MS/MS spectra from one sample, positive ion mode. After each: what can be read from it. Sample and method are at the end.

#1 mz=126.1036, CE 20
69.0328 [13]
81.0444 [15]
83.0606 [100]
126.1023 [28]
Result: Likely formula C6H11N3 ([M+H]+, ion C6H12N3+). Observed at 9.8 min.
Annotated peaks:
81.0444 C4H5N2+ (C2H7N lost)
83.0606 C4H7N2+ (C2H5N lost)
126.1023 C6H12N3+ precursor
Possible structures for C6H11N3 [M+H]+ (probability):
N-alpha-methylhistamine, CNCCc1cnc[nH]1 (0.07)
N-methyl-1-(2-methylimidazol-1-yl)methanamine, CNCn1ccnc1C (0.03)
alpha-Methylhistamine, CC(N)Cc1cnc[nH]1 (0.03)
none of these (0.87)

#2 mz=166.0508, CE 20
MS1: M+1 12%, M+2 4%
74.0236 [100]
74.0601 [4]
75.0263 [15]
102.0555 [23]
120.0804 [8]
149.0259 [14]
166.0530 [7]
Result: [M+H]+ of C5H11NO3S, probably Methionine sulfoxide, C[S+]([O-])CCC(N)C(=O)O. Class: Carboxylic acids and derivatives. Observed at 9.8 min.
Annotated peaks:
74.0236 C2H4NO2+ (C3H8OS lost)
102.0555 C4H8NO2+ (piece *CCC(N)C(=O)O)
149.0259 C5H9O3S+ (NH3 lost)
166.0530 C5H12NO3S+ precursor
Possible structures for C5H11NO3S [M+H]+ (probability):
Methionine sulfoxide, C[S+]([O-])CCC(N)C(=O)O (0.85)
none of these (0.15)

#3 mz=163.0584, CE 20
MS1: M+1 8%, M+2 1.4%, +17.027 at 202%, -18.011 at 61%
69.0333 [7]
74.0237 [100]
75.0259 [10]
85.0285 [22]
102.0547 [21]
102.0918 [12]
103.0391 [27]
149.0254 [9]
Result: Composition C6H11O5+; not identified further. This ion alone may not settle the call. Some main peaks are unassigned, so the spectrum may be mixed. Observed at 9.8 min.

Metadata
Source: Homo sapiens
Acquired on: Bruker Impact II QqTOF
Clinical group: compensated NAFLD-related cirrhosis
Material: serum
Method: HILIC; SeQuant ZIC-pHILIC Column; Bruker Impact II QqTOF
This injection: chromatography: HILIC; SeQuant ZIC-pHILIC Column
Study: Cirrhosis-related metabolomics study
